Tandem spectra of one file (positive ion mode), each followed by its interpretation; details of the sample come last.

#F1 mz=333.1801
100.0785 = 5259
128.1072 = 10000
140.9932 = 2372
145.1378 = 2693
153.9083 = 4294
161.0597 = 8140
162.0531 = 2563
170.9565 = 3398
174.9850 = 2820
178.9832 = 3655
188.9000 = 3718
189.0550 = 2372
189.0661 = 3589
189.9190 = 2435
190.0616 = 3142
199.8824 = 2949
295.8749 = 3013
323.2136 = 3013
Tentative composition C18H25N2O4+. Much of the strong signal is not assigned to this ion. Elutes at 173 s.

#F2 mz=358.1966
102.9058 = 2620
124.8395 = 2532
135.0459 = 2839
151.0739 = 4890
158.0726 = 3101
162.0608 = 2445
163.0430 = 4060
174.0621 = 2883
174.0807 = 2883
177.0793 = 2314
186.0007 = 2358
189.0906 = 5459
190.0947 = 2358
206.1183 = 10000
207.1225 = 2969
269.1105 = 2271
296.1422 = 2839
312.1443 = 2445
Tentative composition C21H28NO4+. Much of the strong signal is not assigned to this ion. Elutes at 222 s.

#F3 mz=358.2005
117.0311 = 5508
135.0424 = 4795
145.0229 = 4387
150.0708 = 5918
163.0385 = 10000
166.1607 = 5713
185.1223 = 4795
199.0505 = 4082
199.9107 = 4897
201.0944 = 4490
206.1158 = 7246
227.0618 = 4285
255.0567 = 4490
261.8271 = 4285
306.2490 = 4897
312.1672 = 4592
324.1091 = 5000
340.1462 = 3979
Ion formula C21H28NO4+; adduct and structure open. This scan alone may not settle the call. Much of the strong signal is not assigned to this ion. Elutes at 225 s.

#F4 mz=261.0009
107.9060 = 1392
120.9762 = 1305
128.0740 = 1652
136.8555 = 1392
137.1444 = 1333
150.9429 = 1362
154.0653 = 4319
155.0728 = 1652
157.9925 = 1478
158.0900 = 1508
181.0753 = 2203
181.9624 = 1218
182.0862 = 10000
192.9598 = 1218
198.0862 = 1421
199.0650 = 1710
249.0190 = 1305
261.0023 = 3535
Ion C12H10BrN2+, likely [M+H]+ of C12H9BrN2; structure open. Much of the strong signal is not assigned to this ion. Elutes at 232 s.

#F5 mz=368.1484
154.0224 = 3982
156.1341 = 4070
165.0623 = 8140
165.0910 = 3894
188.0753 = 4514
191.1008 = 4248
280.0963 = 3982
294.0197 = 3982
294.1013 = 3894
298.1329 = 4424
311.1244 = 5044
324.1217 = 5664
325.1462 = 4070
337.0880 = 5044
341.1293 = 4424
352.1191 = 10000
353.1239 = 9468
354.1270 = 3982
Ion C21H22NO5+, likely [M+H]+ of C21H21NO5; structure open. Elutes at 232 s.

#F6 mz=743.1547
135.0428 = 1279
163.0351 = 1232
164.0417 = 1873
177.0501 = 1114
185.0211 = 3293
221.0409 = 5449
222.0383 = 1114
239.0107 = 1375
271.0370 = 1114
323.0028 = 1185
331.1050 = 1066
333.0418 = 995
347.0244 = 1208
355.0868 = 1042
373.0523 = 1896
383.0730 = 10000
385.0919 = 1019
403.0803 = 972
Tentative formulas, best first: C33H31N2O18+ (100% of fragment height). Elutes at 235 s.

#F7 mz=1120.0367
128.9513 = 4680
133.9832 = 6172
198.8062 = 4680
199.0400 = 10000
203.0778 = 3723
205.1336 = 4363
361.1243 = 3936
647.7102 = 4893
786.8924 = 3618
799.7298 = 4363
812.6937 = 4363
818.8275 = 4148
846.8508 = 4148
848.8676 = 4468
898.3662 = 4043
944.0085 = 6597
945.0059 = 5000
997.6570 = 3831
Precursor loses C6H8O6 to 944.0085. Elutes at 237 s.

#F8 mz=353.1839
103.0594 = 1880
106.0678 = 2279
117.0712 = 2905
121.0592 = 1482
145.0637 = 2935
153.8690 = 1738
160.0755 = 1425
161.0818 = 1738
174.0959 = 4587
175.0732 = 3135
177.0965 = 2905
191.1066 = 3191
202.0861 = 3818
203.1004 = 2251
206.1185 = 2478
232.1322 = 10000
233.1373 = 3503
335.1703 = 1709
Likely CC1c2cc3c(cc2CCN1CC(=O)Nc1ccccc1)OCCCO3 (C21H24N2O3, [M+H]+). Likely class: Carboxylic acids and derivatives. (p = 0.83). Elutes at 239 s.
Peak formulas, by exact mass: 117.0712: C9H9+ | 121.0592: C3H9N2O3+ | 145.0637: C10H9O+ | 160.0755: C10H10NO+ | 191.1066: C12H15O2+ | 202.0861: C12H12NO2+ | 206.1185: C12H16NO2+ | 232.1322: C14H18NO2+ from *CN1CCc2cc3c(cc2C1C)OCCCO3
Candidates for C21H24N2O3 [M+H]+, with the chance of each: CC1c2cc3c(cc2CCN1CC(=O)Nc1ccccc1)OCCCO3 0.83 | not listed 0.17

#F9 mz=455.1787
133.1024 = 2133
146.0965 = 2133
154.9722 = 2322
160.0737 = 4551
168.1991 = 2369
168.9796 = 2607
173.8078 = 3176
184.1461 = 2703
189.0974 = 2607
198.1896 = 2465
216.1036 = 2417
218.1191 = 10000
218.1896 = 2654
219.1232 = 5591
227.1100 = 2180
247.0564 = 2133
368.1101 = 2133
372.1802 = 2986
Likely COC(=O)c1cc(NC(=O)CN2CCc3cc4c(cc3C2)OCCCO4)cc(C(=O)OC)c1 (C24H26N2O7, [M+H]+). (p = 0.83). Elutes at 250 s.
Peak formulas, by exact mass: 133.1024: C10H13+ | 146.0965: C10H12N+ | 216.1036: C13H14NO2+ | 218.1191: C13H16NO2+ from *CN1CCc2cc3c(cc2C1)OCCCO3 | 219.1232: C10H19O5+ | 368.1101: C20H18NO6+ (loss of C4H9NO) | 372.1802: C21H26NO5+ (loss of C3HNO2)
Candidates for C24H26N2O7 [M+H]+, with the chance of each: COC(=O)c1cc(NC(=O)CN2CCc3cc4c(cc3C2)OCCCO4)cc(C(=O)OC)c1 0.83 | not listed 0.17

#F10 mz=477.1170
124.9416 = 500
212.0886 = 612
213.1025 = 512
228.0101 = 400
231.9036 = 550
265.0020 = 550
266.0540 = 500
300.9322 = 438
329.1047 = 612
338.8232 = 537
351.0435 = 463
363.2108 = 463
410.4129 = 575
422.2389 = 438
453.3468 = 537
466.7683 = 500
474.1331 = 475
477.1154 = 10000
Ion formula C24H23ClN2NaO5+; adduct and structure open. Another ion of the same compound would help confirm this. Elutes at 256 s.

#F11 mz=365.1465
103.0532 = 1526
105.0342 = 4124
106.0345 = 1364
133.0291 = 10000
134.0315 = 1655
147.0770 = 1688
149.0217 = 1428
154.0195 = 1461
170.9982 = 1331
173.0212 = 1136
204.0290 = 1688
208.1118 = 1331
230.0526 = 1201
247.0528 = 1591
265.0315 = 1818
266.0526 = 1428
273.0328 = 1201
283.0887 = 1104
[M+H]+ of C21H20N2O4; probably CCc1ccccc1NC(=O)C1CCC(=O)N1C1OC(=O)c2ccccc21 or a near isomer. (p = 0.79). Elutes at 258 s.
Peak formulas, by exact mass: 103.0532: C8H7+ | 105.0342: C7H5O+ | 133.0291: C8H5O2+ | 147.0770: C5H11N2O3+ | 204.0290: C10H6NO4+ | 208.1118: C15H14N+ | 283.0887: C19H11N2O+ (loss of C2H10O3)
Candidates for C21H20N2O4 [M+H]+, with the chance of each: CCc1ccccc1NC(=O)C1CCC(=O)N1C1OC(=O)c2ccccc21 0.18 | Cc1ccc(NC(=O)C2CCC(=O)N2C2OC(=O)c3ccccc32)c(C)c1 0.05 | Cc1ccc(C)c(NC(=O)C2CCC(=O)N2C2OC(=O)c3ccccc32)c1 0.05 | Cc1ccc(NC(=O)C2CCC(=O)N2C2OC(=O)c3ccccc32)cc1C 0.04 | not listed 0.68

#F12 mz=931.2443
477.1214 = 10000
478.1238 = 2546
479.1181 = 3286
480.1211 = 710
Tentatively COc1cc2oc(=O)c(CC(=O)N3CC4CC(C3)c3cccc(=O)n3C4)c(C)c2cc1Cl (C24H23ClN2O5, [2M+Na]+). Likely class: Lupin alkaloids. Another ion of the same compound would help confirm this. (p = 0.55). Elutes at 260 s.

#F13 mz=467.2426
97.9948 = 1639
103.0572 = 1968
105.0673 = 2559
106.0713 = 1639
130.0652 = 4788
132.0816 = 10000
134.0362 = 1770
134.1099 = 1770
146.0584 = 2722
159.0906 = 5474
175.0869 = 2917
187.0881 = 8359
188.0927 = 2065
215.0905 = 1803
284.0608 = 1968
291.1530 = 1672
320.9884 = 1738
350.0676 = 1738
[M+H]+ of C29H30N4O2; probably Cc1ccc(NC(=O)C(Cc2c[nH]c3ccccc23)NC(=O)C2Cc3ccccc3CN2)c(C)c1 or a near isomer. Likely class: Carboxylic acids and derivatives. (p = 0.75). Elutes at 263 s.
Peak formulas, by exact mass: 105.0673: C3H9N2O2+ | 130.0652: C9H8N+ | 132.0816: C9H10N+ | 134.0362: C6H4N3O+ | 159.0906: C10H11N2+ | 175.0869: C10H11N2O+ | 187.0881: C11H11N2O+ | 291.1530: C19H19N2O+
Candidates for C29H30N4O2 [M+H]+, with the chance of each: CC(NC(=O)C(Cc1c[nH]c2ccccc12)NC(=O)C1Cc2ccccc2CN1)c1ccccc1 0.14 | Cc1ccc(CNC(=O)C(Cc2c[nH]c3ccccc23)NC(=O)C2Cc3ccccc3CN2)cc1 0.13 | CCc1ccc(NC(=O)C(Cc2c[nH]c3ccccc23)NC(=O)C2Cc3ccccc3CN2)cc1 0.12 | Cc1ccc(NC(=O)C(Cc2c[nH]c3ccccc23)NC(=O)C2Cc3ccccc3CN2)c(C)c1 0.07 | Cc1cc(C)cc(NC(=O)C(Cc2c[nH]c3ccccc23)NC(=O)C2Cc3ccccc3CN2)c1 0.05 | not listed 0.49

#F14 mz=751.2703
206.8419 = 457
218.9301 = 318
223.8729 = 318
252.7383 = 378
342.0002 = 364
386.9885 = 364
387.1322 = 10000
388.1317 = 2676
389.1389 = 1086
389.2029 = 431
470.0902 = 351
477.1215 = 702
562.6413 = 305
Ion C42H40N4NaO8+, likely [2M+Na]+ of C21H23N3O4; structure open. Another ion of the same compound would help confirm this. (p = 0.85). Elutes at 263 s.

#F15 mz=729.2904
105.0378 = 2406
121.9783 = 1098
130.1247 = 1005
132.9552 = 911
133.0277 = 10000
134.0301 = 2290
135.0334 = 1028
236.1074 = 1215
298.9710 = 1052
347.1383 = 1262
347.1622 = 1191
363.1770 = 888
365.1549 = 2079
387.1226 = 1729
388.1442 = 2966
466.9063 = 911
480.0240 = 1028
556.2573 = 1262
[2M+H]+ of C21H20N2O4; probably CCc1ccccc1NC(=O)C1CCC(=O)N1C1OC(=O)c2ccccc21 or a near isomer. Likely class: Carboxylic acids and derivatives. Another ion of the same compound would help confirm this. (p = 0.72). Elutes at 269 s.
Peak formulas, by exact mass: 130.1247: C7H16NO+ | 133.0277: C8H5O2+ | 236.1074: C16H14NO+ | 556.2573: C36H34N3O3+

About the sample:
MS platform: maXis
This injection: material: natural product library compound MLS001140934; method: Bruker maXis qTOF, positive ESI, C18 reversed phase LC-MS/MS; run type: standard
Project: NIH Natural Products Library
